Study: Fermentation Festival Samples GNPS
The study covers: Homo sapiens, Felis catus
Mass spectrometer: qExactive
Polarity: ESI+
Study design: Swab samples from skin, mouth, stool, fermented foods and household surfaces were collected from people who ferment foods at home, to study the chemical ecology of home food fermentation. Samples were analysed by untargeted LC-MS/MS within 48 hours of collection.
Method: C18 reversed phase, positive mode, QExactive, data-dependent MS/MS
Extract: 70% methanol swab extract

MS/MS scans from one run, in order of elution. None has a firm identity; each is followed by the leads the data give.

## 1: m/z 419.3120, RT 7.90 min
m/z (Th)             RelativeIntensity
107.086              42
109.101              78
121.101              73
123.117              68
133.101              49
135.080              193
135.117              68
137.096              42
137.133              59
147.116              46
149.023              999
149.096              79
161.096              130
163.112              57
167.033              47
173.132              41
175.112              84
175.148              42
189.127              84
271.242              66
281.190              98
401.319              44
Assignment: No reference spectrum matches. Formula: undetermined. By mass alone: 163.112 C11H15O+, 149.096 C10H13O+, 137.133 C10H17+, 135.117 C10H15+, 135.080 C9H11O+, 123.117 C9H15+, 109.101 C8H13+.

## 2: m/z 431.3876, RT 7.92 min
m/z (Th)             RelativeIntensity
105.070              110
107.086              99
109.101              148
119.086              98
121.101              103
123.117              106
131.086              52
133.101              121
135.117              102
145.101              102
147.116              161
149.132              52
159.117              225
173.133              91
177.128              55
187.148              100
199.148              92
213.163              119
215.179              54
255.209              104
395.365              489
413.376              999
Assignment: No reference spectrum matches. Formula: undetermined. By mass alone: 159.117 C12H15+, 149.132 C11H17+, 147.116 C11H15+, 145.101 C11H13+, 135.117 C10H15+, 133.101 C10H13+, 131.086 C10H11+, 123.117 C9H15+, 119.086 C9H11+, 109.101 C8H13+, 107.086 C8H11+, 105.070 C8H9+.

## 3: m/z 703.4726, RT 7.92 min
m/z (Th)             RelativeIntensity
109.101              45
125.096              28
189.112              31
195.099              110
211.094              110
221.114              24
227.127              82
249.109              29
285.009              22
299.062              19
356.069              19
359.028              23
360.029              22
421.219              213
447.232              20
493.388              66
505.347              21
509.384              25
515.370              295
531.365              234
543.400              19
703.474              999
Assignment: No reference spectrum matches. Formula: undetermined. By mass alone: 125.096 C8H13O+, 109.101 C8H13+.

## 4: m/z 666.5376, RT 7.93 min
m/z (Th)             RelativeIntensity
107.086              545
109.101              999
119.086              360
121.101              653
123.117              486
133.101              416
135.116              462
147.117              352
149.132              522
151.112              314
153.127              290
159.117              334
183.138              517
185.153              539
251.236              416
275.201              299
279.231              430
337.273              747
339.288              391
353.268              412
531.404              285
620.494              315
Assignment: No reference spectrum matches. Formula: undetermined. By mass alone: 159.117 C12H15+, 151.112 C10H15O+, 149.132 C11H17+, 147.117 C11H15+, 135.116 C10H15+, 133.101 C10H13+, 123.117 C9H15+, 119.086 C9H11+, 109.101 C8H13+, 107.086 C8H11+.

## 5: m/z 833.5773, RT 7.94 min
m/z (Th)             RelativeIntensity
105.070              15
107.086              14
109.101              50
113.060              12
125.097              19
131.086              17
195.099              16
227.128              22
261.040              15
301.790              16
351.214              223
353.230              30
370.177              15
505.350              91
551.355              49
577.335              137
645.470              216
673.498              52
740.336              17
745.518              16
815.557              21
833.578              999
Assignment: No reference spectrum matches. Formula: undetermined. By mass alone: 131.086 C10H11+, 113.060 C6H9O2+, 109.101 C8H13+, 107.086 C8H11+, 105.070 C8H9+.

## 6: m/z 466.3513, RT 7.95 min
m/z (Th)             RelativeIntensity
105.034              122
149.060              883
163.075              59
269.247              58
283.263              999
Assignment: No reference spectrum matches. Formula: undetermined.

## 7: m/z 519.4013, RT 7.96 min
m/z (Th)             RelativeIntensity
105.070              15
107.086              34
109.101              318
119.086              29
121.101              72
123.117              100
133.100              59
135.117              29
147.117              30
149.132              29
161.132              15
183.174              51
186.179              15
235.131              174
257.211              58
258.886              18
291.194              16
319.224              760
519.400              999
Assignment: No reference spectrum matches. Formula: undetermined. By mass alone: 123.117 C9H15+, 109.101 C8H13+.

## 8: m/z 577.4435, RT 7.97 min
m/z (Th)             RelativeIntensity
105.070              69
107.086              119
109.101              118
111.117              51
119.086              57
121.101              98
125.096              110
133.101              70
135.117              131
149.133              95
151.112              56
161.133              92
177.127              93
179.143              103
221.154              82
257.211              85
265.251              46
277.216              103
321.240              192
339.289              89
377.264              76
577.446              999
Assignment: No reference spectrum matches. Formula: undetermined. By mass alone: 161.133 C12H17+, 151.112 C10H15O+, 149.133 C11H17+, 135.117 C10H15+, 133.101 C10H13+, 125.096 C8H13O+, 119.086 C9H11+, 111.117 C8H15+, 109.101 C8H13+, 107.086 C8H11+, 105.070 C8H9+.
